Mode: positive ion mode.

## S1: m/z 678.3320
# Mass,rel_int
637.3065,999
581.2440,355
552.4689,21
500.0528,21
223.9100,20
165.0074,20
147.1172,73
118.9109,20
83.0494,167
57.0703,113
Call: Tentative formulas, best first: C31H52NO15+, score 0.10. Small ions: 147.1172 C11H15+, 83.0494 C5H7O+, 57.0703 C4H9+. tR 1174 s.

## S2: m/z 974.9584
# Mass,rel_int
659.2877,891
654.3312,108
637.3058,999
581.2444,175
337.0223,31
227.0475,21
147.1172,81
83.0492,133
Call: Small ions: 147.1172 C11H15+, 83.0492 C5H7O+. tR 1171 s.

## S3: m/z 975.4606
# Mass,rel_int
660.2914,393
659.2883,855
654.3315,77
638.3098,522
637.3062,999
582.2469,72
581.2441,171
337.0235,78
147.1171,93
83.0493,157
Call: Small ions: 147.1171 C11H15+, 83.0493 C5H7O+. tR 1171 s.

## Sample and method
Organism or sample type: Camellia sinensis
Instrument: Thermo Q-Exactive Focus
Preparation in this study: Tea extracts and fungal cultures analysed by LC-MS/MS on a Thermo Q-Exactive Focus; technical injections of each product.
Material: dark tea leaves
Study: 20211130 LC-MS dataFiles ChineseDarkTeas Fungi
